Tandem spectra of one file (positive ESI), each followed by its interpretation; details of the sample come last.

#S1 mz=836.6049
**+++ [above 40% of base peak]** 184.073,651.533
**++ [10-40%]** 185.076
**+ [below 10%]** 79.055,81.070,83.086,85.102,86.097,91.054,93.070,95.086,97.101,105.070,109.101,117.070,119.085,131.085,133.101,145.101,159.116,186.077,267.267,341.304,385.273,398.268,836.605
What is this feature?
Small ions: 95.086 C7H11+, 81.070 C6H9+. The spectrum may be mixed. Eluted at 8.7 min. Collision energy 25.

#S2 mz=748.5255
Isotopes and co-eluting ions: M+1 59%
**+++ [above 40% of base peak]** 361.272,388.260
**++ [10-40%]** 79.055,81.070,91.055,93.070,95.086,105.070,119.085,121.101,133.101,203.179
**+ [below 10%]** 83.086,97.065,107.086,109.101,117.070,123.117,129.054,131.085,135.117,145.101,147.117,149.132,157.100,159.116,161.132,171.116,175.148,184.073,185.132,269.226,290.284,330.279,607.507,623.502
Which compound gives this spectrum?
The ion is C43H75NO7P+. Confidence 1.00. Eluted at 8.7 min. Collision energy 25.
Annotated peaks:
388.260: C24H36O4+•
290.284: C20H36N+
269.226: C20H29+
203.179: C15H23+
161.132: C12H17+
147.117: C11H15+
145.101: C11H13+
135.117: C10H15+
133.101: C10H13+
131.085: C10H11+
129.054: C6H9O3+
121.101: C9H13+
119.085: C9H11+
117.070: C9H9+
109.101: C8H13+
107.086: C8H11+
105.070: C8H9+
97.065: C6H9O+
95.086: C7H11+
93.070: C7H9+
91.055: C7H7+
83.086: C6H11+
81.070: C6H9+
79.055: C6H7+

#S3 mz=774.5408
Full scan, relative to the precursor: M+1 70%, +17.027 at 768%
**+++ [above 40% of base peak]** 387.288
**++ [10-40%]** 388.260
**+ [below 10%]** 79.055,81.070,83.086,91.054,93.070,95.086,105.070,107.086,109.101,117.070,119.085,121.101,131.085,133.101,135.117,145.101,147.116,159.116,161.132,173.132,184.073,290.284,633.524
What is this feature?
The ion is C45H77NO7P+. Eluted at 8.7 min. Collision energy 25.

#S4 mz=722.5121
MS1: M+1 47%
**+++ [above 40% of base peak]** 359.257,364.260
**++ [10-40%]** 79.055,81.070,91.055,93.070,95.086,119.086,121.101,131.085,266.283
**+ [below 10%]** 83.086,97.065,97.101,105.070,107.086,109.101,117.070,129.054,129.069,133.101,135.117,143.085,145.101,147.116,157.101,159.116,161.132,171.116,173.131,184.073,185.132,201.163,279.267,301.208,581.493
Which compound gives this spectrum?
The ion is C41H73NO7P+. Likely class: Glycerophospholipids. Confidence 1.00. Eluted at 8.7 min. Collision energy 25.
Annotated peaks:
581.493: C39H65O3+
364.260: C22H36O4+•
201.163: C15H21+
185.132: C14H17+
184.073: C5H15NO4P+
161.132: C12H17+
147.116: C11H15+
145.101: C11H13+
135.117: C10H15+
133.101: C10H13+
131.085: C10H11+
129.054: C6H9O3+
121.101: C9H13+
119.086: C9H11+
117.070: C9H9+
109.101: C8H13+
107.086: C8H11+
105.070: C8H9+
97.065: C6H9O+
95.086: C7H11+
93.070: C7H9+
91.055: C7H7+
81.070: C6H9+
79.055: C6H7+

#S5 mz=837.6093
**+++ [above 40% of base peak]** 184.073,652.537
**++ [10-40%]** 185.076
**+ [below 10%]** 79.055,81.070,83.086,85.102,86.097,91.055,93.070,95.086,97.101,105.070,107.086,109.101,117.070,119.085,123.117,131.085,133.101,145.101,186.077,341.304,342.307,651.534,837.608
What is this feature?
Ion formula probably C47H86N2O8P+. This ion alone may not settle the call. Confidence 0.83. The spectrum may be mixed. Eluted at 8.7 min. Collision energy 25.
Annotated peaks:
837.608: C47H86N2O8P+ precursor
184.073: C5H15NO4P+
109.101: C8H13+
95.086: C7H11+
91.055: C7H7+
81.070: C6H9+

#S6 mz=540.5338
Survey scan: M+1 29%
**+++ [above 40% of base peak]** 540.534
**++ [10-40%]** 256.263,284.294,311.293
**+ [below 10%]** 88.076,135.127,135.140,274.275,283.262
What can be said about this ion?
The ion is C34H70NO3+. Eluted at 8.8 min. Collision energy 25.

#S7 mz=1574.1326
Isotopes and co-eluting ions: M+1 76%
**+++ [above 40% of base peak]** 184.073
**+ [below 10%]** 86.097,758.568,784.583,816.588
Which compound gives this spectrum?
Tentatively the lipid PC 34:1;O (C42H82NO9P, [2M+Na]+). This ion alone may not settle the call. Confidence 0.68. Eluted at 8.9 min. Collision energy 25.

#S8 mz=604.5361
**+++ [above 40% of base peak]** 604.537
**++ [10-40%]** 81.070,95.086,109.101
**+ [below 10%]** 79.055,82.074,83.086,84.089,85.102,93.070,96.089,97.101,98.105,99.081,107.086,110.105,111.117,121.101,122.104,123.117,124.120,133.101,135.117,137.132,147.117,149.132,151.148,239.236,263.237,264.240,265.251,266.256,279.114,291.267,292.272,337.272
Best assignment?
Ion formula probably C39H71O4+. Eluted at 8.9 min. Collision energy 25.

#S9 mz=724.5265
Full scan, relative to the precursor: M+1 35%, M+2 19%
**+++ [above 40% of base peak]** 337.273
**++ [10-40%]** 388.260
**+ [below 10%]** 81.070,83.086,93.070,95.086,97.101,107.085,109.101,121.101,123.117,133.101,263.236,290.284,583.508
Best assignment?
The ion is C41H75NO7P+. Eluted at 8.9 min. Collision energy 25.

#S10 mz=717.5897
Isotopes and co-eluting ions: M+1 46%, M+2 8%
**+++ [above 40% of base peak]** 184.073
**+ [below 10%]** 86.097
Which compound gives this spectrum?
Tentatively the lipid SM 35:1;O2 (C40H82N2O6P, [M]+). Confidence 0.53. Eluted at 9.0 min. Collision energy 25.
Annotated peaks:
184.073: C5H15NO4P+

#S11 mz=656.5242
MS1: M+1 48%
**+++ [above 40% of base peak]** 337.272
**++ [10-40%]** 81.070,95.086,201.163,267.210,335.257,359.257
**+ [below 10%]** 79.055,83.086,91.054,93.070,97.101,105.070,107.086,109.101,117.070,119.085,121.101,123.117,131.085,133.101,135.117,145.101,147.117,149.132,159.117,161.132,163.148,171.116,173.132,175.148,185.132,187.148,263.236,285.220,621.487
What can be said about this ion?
The ion is C41H70NO5+. Eluted at 9.1 min. Collision energy 25.

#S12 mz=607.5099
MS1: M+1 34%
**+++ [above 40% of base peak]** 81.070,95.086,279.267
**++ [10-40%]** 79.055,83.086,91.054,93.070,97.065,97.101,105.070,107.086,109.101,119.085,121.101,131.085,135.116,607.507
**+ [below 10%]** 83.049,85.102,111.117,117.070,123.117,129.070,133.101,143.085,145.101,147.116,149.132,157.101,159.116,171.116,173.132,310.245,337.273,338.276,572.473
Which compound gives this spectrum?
Ion formula probably C41H67O3+. Confidence 0.78. Eluted at 9.2 min. Collision energy 25.
Annotated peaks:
607.507: C41H67O3+ precursor
171.116: C13H15+
159.116: C12H15+
157.101: C12H13+
149.132: C11H17+
147.116: C11H15+
145.101: C11H13+
143.085: C11H11+
135.116: C10H15+
133.101: C10H13+
131.085: C10H11+
129.070: C10H9+
123.117: C9H15+
121.101: C9H13+
119.085: C9H11+
117.070: C9H9+
111.117: C8H15+
109.101: C8H13+
107.086: C8H11+
105.070: C8H9+
97.101: C7H13+
97.065: C6H9O+
95.086: C7H11+
93.070: C7H9+
91.054: C7H7+
85.102: C6H13+
83.086: C6H11+
83.049: C5H7O+
81.070: C6H9+
79.055: C6H7+

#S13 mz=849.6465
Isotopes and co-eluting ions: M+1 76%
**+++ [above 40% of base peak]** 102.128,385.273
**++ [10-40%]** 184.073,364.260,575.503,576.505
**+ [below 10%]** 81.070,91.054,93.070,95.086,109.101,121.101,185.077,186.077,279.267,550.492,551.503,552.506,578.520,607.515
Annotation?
Small ions: 102.128 C6H16N+, 95.086 C7H11+. Eluted at 9.2 min. Collision energy 25.

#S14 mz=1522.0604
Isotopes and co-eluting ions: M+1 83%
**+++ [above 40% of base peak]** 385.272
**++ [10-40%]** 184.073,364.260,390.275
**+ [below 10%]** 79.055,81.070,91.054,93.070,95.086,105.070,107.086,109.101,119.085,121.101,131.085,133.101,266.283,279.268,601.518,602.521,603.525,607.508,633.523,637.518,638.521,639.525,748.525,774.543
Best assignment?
Likely the lipid PE O-38:6 (C43H76NO7P, [2M+Na]+). This ion alone may not settle the call. Confidence 0.83. Eluted at 9.2 min. Collision energy 25.
Annotated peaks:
390.275: C18H42NNaO4P+
95.086: C7H11+
93.070: C7H9+
81.070: C6H9+

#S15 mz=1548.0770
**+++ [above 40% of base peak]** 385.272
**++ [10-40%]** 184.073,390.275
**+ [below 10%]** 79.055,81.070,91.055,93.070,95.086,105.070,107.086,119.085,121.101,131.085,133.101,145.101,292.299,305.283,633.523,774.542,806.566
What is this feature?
Likely the lipid PE O-40:8 (C45H76NO7P, [2M+H]+). This ion alone may not settle the call. Confidence 0.86. Eluted at 9.2 min. Collision energy 25.
Annotated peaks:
385.272: C18H42O6P+
184.073: C5H15NO4P+
93.070: C7H9+
81.070: C6H9+

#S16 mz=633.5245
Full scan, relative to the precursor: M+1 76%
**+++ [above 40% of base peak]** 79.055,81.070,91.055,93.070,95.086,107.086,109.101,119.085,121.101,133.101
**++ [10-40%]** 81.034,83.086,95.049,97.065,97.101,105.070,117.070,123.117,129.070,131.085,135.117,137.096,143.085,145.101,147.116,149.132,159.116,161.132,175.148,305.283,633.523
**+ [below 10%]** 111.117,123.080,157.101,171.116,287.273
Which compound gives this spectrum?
Ion formula probably C39H70NO5+. Eluted at 9.3 min. Collision energy 25.

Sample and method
Organism: Mus musculus
MS platform: Thermo Q Exactive Plus Orbitrap
Study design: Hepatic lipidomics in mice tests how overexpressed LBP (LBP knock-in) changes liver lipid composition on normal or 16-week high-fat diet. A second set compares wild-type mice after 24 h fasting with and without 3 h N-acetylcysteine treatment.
Genotype: wild type
Treatment: 24 h fasting then N-acetylcysteine
Material: liver
Time: 3 h NAC
Method: positive mode, reversed phase C18
Title: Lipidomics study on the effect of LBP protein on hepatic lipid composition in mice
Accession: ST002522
